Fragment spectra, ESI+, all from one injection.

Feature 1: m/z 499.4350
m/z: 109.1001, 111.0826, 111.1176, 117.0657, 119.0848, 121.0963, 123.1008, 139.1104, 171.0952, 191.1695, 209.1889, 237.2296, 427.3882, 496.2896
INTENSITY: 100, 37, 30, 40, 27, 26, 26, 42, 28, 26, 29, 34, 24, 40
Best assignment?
Tentative composition C30H59O5+. Eluted at 8.3 min.

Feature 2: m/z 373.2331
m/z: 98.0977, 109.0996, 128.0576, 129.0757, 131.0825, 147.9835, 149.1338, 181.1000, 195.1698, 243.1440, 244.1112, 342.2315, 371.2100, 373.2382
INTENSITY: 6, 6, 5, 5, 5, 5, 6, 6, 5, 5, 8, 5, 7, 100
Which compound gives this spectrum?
Tentative composition C21H34NaO4+. This ion alone may not settle the call. Eluted at 6.2 min.

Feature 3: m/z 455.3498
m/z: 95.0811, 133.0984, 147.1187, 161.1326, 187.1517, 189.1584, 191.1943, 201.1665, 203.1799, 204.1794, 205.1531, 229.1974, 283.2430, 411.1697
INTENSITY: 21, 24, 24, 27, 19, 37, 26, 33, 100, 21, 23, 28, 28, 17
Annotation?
The ion is C30H47O3+. Some main peaks are unassigned, so the spectrum may be mixed. Eluted at 7.5 min.

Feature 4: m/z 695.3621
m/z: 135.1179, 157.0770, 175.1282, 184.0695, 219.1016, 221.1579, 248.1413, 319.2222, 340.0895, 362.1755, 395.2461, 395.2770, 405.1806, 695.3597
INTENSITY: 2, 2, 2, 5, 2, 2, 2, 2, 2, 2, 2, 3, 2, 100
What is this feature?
By mass alone: 135.1179 C10H15+. No confident formula. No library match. Eluted at 6.6 min.

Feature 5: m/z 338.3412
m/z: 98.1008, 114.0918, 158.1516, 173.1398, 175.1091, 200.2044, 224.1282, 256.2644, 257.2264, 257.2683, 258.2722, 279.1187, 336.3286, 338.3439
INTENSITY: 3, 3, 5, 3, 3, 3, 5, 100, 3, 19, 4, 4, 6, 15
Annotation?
[M+H]+ of C22H43NO; probably N-cyclohexylhexadecanamide, CCCCCCCCCCCCCCCC(=O)NC1CCCCC1 or a near isomer. Class: Fatty Acyls. This scan alone may not settle the call. Estimated probability 0.70. Eluted at 8.3 min.
Candidates for C22H43NO [M+H]+, with the chance of each: N-cyclohexylhexadecanamide, CCCCCCCCCCCCCCCC(=O)NC1CCCCC1: 70% | not listed: 30%
Assigned peaks: 338.3439 C22H44NO+ precursor | 256.2644 C16H34NO+ (C6H10 lost)

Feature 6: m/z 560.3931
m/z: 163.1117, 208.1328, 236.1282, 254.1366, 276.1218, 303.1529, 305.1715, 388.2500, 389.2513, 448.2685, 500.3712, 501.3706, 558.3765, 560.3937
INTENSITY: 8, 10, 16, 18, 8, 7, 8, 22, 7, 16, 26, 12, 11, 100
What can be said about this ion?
Ion C31H55NNaO6+, likely [M+Na]+ of C31H55NO6; structure open. Estimated probability 0.83. Eluted at 8.4 min.
Assigned peaks: 560.3937 C31H55NNaO6+ precursor | 500.3712 C29H51NNaO4+ (C2H4O2 lost) | 448.2685 C23H39NNaO6+ | 305.1715 C16H26NaO4+ | 236.1282 C13H18NO3+ | 208.1328 C12H18NO2+ | 163.1117 C11H15O+

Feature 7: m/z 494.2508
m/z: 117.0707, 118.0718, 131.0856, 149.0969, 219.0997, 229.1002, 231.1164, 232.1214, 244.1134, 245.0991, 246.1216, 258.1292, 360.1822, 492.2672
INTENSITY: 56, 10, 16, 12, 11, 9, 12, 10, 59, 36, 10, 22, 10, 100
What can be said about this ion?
By mass alone: 149.0969 C10H13O+, 131.0856 C10H11+, 117.0707 C9H9+. No confident formula. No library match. Eluted at 7.4 min.

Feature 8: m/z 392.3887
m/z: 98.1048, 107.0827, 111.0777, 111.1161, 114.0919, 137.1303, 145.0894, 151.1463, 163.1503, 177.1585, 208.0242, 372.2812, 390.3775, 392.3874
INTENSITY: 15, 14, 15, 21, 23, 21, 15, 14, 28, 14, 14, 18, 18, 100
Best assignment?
Tentative composition C26H50NO+. This scan alone may not settle the call. Some main peaks are unassigned, so the spectrum may be mixed. Eluted at 8.9 min.

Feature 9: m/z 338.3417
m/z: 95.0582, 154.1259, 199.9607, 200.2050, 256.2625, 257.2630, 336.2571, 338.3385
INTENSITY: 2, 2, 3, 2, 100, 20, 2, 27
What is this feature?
[M+H]+ of C22H43NO; a weak lead is N-cyclohexylhexadecanamide, CCCCCCCCCCCCCCCC(=O)NC1CCCCC1 or something close to it. This scan alone may not settle the call. Estimated probability 0.67. Eluted at 8.3 min.
Candidates for C22H43NO [M+H]+, with the chance of each: N-cyclohexylhexadecanamide, CCCCCCCCCCCCCCCC(=O)NC1CCCCC1: 67% | not listed: 33%
Assigned peaks: 338.3385 C22H44NO+ precursor | 256.2625 C16H34NO+ (C6H10 lost)

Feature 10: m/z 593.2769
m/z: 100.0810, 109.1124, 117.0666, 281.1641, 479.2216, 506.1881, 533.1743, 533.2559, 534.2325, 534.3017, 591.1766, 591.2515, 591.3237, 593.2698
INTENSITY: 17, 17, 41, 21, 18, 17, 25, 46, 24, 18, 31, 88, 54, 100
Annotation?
Precursor loses C2H4O2 to 533.2559. No confident formula. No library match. Eluted at 7.8 min.

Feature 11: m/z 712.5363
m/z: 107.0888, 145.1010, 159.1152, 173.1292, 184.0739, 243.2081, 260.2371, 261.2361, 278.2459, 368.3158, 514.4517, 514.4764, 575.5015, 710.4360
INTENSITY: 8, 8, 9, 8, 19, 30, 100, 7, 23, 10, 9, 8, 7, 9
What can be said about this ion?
A weak lead: HexCer 34:3;O3, C40H73NO9, [M+H]+. Estimated probability 0.67. Eluted at 7.7 min.
Assigned peaks: 575.5015 C37H67O4+ | 368.3158 C22H42NO3+ | 278.2459 C18H32NO+ | 260.2371 C18H30N+ | 145.1010 C11H13+

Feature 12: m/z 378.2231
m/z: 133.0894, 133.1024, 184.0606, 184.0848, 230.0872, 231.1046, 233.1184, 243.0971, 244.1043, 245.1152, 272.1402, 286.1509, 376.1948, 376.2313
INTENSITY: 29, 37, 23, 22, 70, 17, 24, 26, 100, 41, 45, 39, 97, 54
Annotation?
No confident formula. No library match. Eluted at 5.9 min.

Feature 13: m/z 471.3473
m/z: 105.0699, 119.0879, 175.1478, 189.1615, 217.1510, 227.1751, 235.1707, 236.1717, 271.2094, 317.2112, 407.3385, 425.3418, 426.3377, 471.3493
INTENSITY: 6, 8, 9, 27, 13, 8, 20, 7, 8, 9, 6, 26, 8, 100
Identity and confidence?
The ion is C30H47O4+. Eluted at 6.2 min.

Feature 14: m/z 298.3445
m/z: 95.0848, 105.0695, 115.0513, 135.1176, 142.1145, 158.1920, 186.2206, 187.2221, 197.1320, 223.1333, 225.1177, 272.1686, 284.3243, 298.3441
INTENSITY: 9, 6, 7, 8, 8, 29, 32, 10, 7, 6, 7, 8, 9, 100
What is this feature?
Tentative composition C20H44N+. This scan alone may not settle the call. Eluted at 6.4 min.

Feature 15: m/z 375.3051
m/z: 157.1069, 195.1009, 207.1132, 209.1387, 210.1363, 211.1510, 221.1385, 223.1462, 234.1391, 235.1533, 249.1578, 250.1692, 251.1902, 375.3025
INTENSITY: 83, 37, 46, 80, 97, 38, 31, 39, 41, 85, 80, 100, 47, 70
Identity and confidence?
Tentative composition C28H39+. This scan alone may not settle the call. Some main peaks are unassigned, so the spectrum may be mixed. Eluted at 8.0 min.

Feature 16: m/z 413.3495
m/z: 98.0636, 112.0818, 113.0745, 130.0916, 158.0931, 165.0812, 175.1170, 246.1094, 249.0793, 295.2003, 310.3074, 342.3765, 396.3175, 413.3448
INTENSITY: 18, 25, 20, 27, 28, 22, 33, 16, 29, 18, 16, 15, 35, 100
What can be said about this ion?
Tentative composition C22H45N4O3+. This scan alone may not settle the call. Some main peaks are unassigned, so the spectrum may be mixed. Eluted at 5.9 min.

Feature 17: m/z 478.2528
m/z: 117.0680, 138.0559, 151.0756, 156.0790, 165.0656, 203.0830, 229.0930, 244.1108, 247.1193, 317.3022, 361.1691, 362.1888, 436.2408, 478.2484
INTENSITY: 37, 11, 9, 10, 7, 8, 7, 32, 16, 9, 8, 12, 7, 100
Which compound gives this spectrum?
Precursor loses C2H2O to 436.2408. By mass alone: 138.0559 C7H8NO2+. No confident formula. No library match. Eluted at 8.0 min.

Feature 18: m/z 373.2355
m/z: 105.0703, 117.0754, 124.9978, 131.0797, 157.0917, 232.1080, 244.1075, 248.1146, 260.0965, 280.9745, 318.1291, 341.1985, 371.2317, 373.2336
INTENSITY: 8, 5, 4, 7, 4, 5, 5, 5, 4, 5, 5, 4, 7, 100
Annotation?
Tentative composition C21H34NaO4+. This ion alone may not settle the call. Eluted at 6.2 min.

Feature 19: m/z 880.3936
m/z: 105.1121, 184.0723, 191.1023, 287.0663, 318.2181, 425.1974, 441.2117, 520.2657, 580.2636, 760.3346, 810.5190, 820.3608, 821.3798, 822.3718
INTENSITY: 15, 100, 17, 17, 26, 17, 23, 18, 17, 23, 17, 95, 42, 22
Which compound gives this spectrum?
By mass alone: 105.1121 C3H13N4+. No confident formula. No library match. Eluted at 5.9 min.

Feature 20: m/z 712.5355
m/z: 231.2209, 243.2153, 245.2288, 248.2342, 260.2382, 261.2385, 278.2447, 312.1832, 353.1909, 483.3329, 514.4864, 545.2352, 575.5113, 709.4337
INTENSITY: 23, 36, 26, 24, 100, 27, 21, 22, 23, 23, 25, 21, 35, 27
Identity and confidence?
Tentative composition C40H74NO9+. Estimated probability 0.59. Eluted at 7.8 min.
Assigned peaks: 514.4864 C31H64NO4+ | 483.3329 C27H47O7+ | 353.1909 C26H25O+ | 260.2382 C18H30N+

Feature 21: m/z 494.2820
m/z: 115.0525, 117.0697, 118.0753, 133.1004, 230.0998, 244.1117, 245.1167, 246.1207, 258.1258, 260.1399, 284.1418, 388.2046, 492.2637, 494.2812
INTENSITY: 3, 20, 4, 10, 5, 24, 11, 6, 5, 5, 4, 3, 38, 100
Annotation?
By mass alone: 117.0697 C9H9+. No confident formula. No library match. Eluted at 7.6 min.

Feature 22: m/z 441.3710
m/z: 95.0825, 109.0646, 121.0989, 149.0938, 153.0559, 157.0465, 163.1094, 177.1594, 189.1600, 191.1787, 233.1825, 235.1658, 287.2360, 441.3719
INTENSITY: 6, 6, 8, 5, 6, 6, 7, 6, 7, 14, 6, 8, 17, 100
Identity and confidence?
Ion C30H49O2+, likely [M+H]+ of C30H48O2; structure open. Eluted at 8.2 min.

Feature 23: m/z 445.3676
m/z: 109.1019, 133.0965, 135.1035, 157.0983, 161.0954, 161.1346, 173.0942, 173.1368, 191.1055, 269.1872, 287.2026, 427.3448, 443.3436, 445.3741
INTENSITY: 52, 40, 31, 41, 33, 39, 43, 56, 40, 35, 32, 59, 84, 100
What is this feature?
By mass alone: 133.0965 C5H13N2O2+, 109.1019 C8H13+. No confident formula. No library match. Eluted at 6.7 min.

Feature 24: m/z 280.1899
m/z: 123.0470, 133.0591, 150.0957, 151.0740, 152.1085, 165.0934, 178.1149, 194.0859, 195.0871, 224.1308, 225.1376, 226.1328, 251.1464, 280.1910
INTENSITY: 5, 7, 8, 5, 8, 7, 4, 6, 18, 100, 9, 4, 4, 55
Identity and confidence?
The ion is C16H26NO3+. Some main peaks are unassigned, so the spectrum may be mixed. Eluted at 6.0 min.

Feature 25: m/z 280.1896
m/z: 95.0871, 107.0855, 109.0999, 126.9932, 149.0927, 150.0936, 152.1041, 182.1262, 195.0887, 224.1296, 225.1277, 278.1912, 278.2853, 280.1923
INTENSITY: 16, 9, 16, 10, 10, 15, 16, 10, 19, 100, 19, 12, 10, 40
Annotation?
Tentative composition C16H26NO3+. Estimated probability 0.86. Eluted at 6.0 min.
Assigned peaks: 280.1923 C16H26NO3+ precursor | 224.1296 C12H18NO3+ (C4H8 lost) | 109.0999 C8H13+ | 107.0855 C8H11+

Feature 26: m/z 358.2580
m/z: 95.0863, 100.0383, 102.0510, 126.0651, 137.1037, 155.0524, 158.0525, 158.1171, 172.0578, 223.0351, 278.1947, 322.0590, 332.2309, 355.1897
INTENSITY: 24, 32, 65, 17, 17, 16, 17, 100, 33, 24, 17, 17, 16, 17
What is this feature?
Tentative composition C19H36NO5+. Some main peaks are unassigned, so the spectrum may be mixed. Eluted at 6.5 min.

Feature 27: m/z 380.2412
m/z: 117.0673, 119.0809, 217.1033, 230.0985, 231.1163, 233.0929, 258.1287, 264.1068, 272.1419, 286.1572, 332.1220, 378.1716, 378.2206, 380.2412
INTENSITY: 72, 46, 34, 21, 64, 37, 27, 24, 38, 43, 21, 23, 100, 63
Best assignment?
Tentative composition C19H35NNaO5+. This ion alone may not settle the call. Some main peaks are unassigned, so the spectrum may be mixed. Eluted at 6.5 min.

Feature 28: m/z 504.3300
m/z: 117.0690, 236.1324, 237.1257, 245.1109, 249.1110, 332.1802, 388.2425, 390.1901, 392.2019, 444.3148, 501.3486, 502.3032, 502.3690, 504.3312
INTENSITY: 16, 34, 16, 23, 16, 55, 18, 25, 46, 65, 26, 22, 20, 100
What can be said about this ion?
Ion C27H47NNaO6+, likely [M+Na]+ of C27H47NO6; structure open. This scan alone may not settle the call. Estimated probability 0.87. Eluted at 7.6 min.
Assigned peaks: 504.3312 C27H47NNaO6+ precursor | 392.2019 C19H31NNaO6+ | 390.1901 C19H29NNaO6+ | 388.2425 C21H35NNaO4+ | 332.1802 C17H27NNaO4+ | 117.0690 C9H9+

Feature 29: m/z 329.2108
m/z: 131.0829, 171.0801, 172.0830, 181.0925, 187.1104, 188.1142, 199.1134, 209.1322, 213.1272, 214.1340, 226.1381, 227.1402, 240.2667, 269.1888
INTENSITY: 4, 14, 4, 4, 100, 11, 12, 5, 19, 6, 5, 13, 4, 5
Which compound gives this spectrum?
Ion C21H29O3+, likely [M+H]+ of C21H28O3; structure open. This scan alone may not settle the call. Estimated probability 0.82. Eluted at 6.7 min.
Candidates for C21H28O3 [M+H]+, with the chance of each: methyl 7-oxodehydroabietate, COC(=O)C1(C)CCCC2(C)c3ccc(C(C)C)cc3C(=O)CC12: 26% | not listed: 74%
Assigned peaks: 269.1888 C19H25O+ (C2H4O2 lost) | 213.1272 C15H17O+ | 209.1322 C16H17+ | 187.1104 C13H15O+ | 171.0801 C12H11O+

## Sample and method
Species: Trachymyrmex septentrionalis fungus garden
MS platform: maXis
Preparation in this study: Fungus gardens extracted with dichloromethane:methanol 2:1; UltiMate 3000 UPLC, Kinetex C18 1.7 um 50x2.1 mm column, maXis Q-TOF, ESI positive.
Material: fungus garden
Extract: dichloromethane-methanol 2:1
Latitude and longitude as deposited: 34.92 N, 79.35 W
Method: reverse phase C18, ESI positive, maXis Q-TOF
Title: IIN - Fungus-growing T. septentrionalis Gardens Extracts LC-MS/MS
Keywords: Trachymyrmex septentrionalis, Fungus-growing ants
Repository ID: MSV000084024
